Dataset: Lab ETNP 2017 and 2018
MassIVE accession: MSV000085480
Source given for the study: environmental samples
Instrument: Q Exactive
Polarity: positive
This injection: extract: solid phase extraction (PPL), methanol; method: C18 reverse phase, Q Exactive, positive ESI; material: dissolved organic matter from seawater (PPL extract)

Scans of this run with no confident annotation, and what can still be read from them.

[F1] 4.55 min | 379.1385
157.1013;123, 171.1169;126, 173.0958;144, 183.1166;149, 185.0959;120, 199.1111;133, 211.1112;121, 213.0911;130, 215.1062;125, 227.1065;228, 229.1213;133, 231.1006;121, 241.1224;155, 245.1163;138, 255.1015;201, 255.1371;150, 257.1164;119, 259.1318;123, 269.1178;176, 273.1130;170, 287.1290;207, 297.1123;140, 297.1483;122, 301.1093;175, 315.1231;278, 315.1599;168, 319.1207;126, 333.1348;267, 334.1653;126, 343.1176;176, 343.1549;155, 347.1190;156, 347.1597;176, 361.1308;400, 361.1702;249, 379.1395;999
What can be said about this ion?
Composition C19H23O8+; not identified further. Confidence 0.98.
Annotated peaks: 379.1395: precursor | 343.1176: C19H19O6+ (2 H2O lost) | 315.1231: C18H19O5+ (CH2O2 + H2O lost) | 297.1123: C18H17O4+ (CH6O4 lost) | 273.1130: C16H17O4+ | 269.1178: C17H17O3+ | 257.1164: C16H17O3+ | 255.1371: C17H19O2+ | 255.1015: C16H15O3+ | 245.1163: C15H17O3+ | 241.1224: C16H17O2+ | 231.1006: C14H15O3+ | 227.1065: C15H15O2+ | 215.1062: C14H15O2+ | 213.0911: C14H13O2+ | 211.1112: C15H15O+ | 199.1111: C14H15O+ | 185.0959: C13H13O+ | 183.1166: C14H15+ | 173.0958: C12H13O+ | 171.1169: C13H15+ | 157.1013: C12H13+

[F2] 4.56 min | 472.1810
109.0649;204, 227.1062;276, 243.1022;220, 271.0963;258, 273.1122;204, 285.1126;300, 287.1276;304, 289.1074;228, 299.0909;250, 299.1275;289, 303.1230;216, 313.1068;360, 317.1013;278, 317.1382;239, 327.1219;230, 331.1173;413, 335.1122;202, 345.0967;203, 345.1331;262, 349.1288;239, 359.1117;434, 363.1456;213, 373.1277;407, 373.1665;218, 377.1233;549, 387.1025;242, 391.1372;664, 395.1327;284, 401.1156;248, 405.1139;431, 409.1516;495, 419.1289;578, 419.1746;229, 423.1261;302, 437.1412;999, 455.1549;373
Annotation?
C21H30NO11+; most likely C21H26O11 as [M+NH4]+. No structure assigned. Confidence 0.98.
Annotated peaks: 455.1549: C21H27O11+ (NH3 lost) | 395.1327: C19H23O9+ (C2H7NO2 lost) | 377.1233: C19H21O8+ (C2H9NO3 lost) | 373.1277: C20H21O7+ (CH9NO4 lost) | 359.1117: C19H19O7+ | 349.1288: C18H21O7+ | 345.1331: C19H21O6+ | 345.0967: C18H17O7+ | 335.1122: C17H19O7+ | 331.1173: C18H19O6+ | 327.1219: C19H19O5+ | 317.1382: C18H21O5+ | 313.1068: C18H17O5+ | 303.1230: C17H19O5+ | 299.1275: C18H19O4+ | 289.1074: C16H17O5+ | 287.1276: C17H19O4+ | 273.1122: C16H17O4+ | 243.1022: C15H15O3+ | 227.1062: C15H15O2+ | 109.0649: C7H9O+

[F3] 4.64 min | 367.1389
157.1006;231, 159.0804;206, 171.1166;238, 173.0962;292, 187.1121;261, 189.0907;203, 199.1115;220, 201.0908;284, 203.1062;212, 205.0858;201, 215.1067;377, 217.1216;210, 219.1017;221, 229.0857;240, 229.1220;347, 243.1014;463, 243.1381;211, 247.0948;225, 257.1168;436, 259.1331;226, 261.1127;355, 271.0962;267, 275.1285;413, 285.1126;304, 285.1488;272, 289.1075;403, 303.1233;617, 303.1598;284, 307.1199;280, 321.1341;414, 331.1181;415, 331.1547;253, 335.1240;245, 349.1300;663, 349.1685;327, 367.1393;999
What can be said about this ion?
C18H23O8+; most likely C18H22O8 as [M+H]+. No structure assigned. Confidence 0.93.
Annotated peaks: 367.1393: precursor | 331.1181: C18H19O6+ (2 H2O lost) | 321.1341: C17H21O6+ (CH2O2 lost) | 303.1233: C17H19O5+ (CH2O2 + H2O lost) | 289.1075: C16H17O5+ (C2H6O3 lost) | 285.1126: C17H17O4+ (CH6O4 lost) | 275.1285: C16H19O4+ (C2H4O4 lost) | 271.0962: C16H15O4+ (C2H8O4 lost) | 261.1127: C15H17O4+ | 259.1331: C16H19O3+ | 257.1168: C16H17O3+ | 243.1381: C16H19O2+ | 243.1014: C15H15O3+ | 229.1220: C15H17O2+ | 229.0857: C14H13O3+ | 219.1017: C13H15O3+ | 217.1216: C14H17O2+ | 215.1067: C14H15O2+ | 205.0858: C12H13O3+ | 203.1062: C13H15O2+ | 201.0908: C13H13O2+ | 199.1115: C14H15O+ | 189.0907: C12H13O2+ | 187.1121: C13H15O+ | 173.0962: C12H13O+ | 171.1166: C13H15+ | 159.0804: C11H11O+ | 157.1006: C12H13+

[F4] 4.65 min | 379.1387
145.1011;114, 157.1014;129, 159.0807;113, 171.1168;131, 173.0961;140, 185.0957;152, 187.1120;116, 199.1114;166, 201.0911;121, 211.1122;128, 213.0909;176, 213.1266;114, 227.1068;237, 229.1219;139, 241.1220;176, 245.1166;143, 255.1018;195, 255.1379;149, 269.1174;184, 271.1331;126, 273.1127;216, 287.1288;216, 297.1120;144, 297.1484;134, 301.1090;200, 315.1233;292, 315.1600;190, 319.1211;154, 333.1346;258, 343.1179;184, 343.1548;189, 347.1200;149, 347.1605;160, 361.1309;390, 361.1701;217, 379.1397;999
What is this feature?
Composition C19H23O8+; not identified further. Confidence 0.98.
Annotated peaks: 379.1397: precursor | 343.1179: C19H19O6+ (2 H2O lost) | 315.1233: C18H19O5+ (CH2O2 + H2O lost) | 297.1120: C18H17O4+ (CH6O4 lost) | 287.1288: C17H19O4+ (C2H4O4 lost) | 273.1127: C16H17O4+ | 271.1331: C17H19O3+ | 269.1174: C17H17O3+ | 255.1379: C17H19O2+ | 255.1018: C16H15O3+ | 245.1166: C15H17O3+ | 241.1220: C16H17O2+ | 229.1219: C15H17O2+ | 227.1068: C15H15O2+ | 213.1266: C15H17O+ | 213.0909: C14H13O2+ | 211.1122: C15H15O+ | 201.0911: C13H13O2+ | 199.1114: C14H15O+ | 187.1120: C13H15O+ | 185.0957: C13H13O+ | 173.0961: C12H13O+ | 171.1168: C13H15+ | 159.0807: C11H11O+ | 157.1014: C12H13+ | 145.1011: C11H13+

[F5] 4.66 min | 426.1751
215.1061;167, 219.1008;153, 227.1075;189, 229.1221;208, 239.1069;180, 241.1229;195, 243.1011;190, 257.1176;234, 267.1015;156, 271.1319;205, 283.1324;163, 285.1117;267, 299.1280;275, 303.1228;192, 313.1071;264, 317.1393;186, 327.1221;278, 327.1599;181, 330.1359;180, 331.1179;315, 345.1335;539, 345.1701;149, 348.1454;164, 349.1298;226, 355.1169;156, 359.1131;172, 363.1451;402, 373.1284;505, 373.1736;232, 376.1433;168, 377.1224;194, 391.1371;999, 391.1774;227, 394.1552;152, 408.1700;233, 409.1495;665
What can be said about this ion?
Composition C20H28NO9+; not identified further. Confidence 1.00.
Annotated peaks: 409.1495: C20H25O9+ (NH3 lost) | 377.1224: C19H21O8+ (CH7NO lost) | 373.1736: C17H27NO8+• | 373.1284: C20H21O7+ (2 H2O + NH3 lost) | 363.1451: C19H23O7+ (CH5NO2 lost) | 359.1131: C19H19O7+ (CH9NO2 lost) | 355.1169: C20H19O6+ (H9NO3 lost) | 348.1454: C18H22NO6+ (C2H6O3 lost) | 345.1335: C19H21O6+ (CH7NO3 lost) | 331.1179: C18H19O6+ (C2H9NO3 lost) | 327.1221: C19H19O5+ (CH9NO4 lost) | 317.1393: C18H21O5+ | 313.1071: C18H17O5+ | 303.1228: C17H19O5+ | 299.1280: C18H19O4+ | 285.1117: C17H17O4+ | 283.1324: C18H19O3+ | 271.1319: C17H19O3+ | 267.1015: C17H15O3+ | 257.1176: C16H17O3+ | 243.1011: C15H15O3+ | 241.1229: C16H17O2+ | 229.1221: C15H17O2+ | 227.1075: C15H15O2+ | 219.1008: C13H15O3+ | 215.1061: C14H15O2+

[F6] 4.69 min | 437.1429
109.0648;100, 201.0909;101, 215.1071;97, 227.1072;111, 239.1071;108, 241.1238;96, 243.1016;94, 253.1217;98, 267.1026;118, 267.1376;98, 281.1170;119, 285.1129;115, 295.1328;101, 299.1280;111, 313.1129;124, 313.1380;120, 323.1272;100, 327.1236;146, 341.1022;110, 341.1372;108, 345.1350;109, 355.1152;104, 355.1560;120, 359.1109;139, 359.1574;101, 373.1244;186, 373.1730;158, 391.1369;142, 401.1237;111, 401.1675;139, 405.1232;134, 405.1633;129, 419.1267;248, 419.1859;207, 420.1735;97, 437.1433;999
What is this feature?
Best ion formula, uncertain: C19H26NaO10+. This ion alone may not settle the call. Confidence 0.58.
Annotated peaks: 437.1433: precursor | 391.1369: C18H24NaO8+ (CH2O2 lost) | 373.1244: C18H22NaO7+ (CH2O2 + H2O lost) | 359.1109: C17H20NaO7+ (C2H6O3 lost) | 341.1372: C18H22NaO5+ (CH4O5 lost) | 341.1022: C19H17O6+ (H9NaO4 lost) | 313.1129: C11H21O10+ | 299.1280: C18H19O4+ | 285.1129: C17H17O4+ | 281.1170: C18H17O3+ | 267.1376: C18H19O2+ | 267.1026: C17H15O3+ | 253.1217: C17H17O2+ | 243.1016: C15H15O3+ | 239.1071: C16H15O2+ | 227.1072: C15H15O2+ | 215.1071: C14H15O2+ | 201.0909: C13H13O2+ | 109.0648: C7H9O+

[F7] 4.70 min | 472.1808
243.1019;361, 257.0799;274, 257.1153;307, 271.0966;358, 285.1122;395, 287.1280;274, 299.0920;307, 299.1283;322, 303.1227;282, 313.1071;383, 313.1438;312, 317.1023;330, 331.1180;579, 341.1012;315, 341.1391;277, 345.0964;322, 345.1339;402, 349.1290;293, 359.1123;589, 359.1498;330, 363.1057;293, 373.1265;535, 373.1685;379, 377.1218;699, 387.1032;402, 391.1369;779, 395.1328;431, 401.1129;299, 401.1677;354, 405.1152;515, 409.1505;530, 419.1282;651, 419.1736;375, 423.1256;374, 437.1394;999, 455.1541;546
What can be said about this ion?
Composition C21H30NO11+; not identified further. Confidence 1.00.
Annotated peaks: 455.1541: C21H27O11+ (NH3 lost) | 409.1505: C20H25O9+ (CH5NO2 lost) | 401.1677: C18H27NO9+• | 395.1328: C19H23O9+ (C2H7NO2 lost) | 377.1218: C19H21O8+ (C2H9NO3 lost) | 359.1498: C20H23O6+ | 359.1123: C19H19O7+ | 349.1290: C18H21O7+ | 345.1339: C19H21O6+ | 345.0964: C18H17O7+ | 341.1391: C20H21O5+ | 341.1012: C19H17O6+ | 331.1180: C18H19O6+ | 313.1438: C19H21O4+ | 313.1071: C18H17O5+ | 303.1227: C17H19O5+ | 299.1283: C18H19O4+ | 287.1280: C17H19O4+ | 257.0799: C15H13O4+ | 243.1019: C15H15O3+

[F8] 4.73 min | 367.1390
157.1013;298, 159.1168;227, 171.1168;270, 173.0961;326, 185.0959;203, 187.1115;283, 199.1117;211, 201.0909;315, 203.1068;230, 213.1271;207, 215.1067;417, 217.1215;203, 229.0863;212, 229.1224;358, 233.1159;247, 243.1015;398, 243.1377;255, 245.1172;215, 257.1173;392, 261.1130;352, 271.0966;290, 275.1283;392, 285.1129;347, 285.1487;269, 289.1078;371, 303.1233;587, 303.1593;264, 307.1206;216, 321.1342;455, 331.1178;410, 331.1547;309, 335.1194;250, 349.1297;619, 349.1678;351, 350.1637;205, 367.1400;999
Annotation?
C18H23O8+; most likely C18H22O8 as [M+H]+. No structure assigned. Confidence 0.94.
Annotated peaks: 367.1400: precursor | 331.1178: C18H19O6+ (2 H2O lost) | 321.1342: C17H21O6+ (CH2O2 lost) | 303.1233: C17H19O5+ (CH2O2 + H2O lost) | 289.1078: C16H17O5+ (C2H6O3 lost) | 285.1129: C17H17O4+ (CH6O4 lost) | 275.1283: C16H19O4+ (C2H4O4 lost) | 271.0966: C16H15O4+ (C2H8O4 lost) | 261.1130: C15H17O4+ | 257.1173: C16H17O3+ | 245.1172: C15H17O3+ | 243.1377: C16H19O2+ | 243.1015: C15H15O3+ | 229.1224: C15H17O2+ | 229.0863: C14H13O3+ | 217.1215: C14H17O2+ | 215.1067: C14H15O2+ | 213.1271: C15H17O+ | 203.1068: C13H15O2+ | 201.0909: C13H13O2+ | 199.1117: C14H15O+ | 187.1115: C13H15O+ | 185.0959: C13H13O+ | 173.0961: C12H13O+ | 171.1168: C13H15+ | 159.1168: C12H15+ | 157.1013: C12H13+
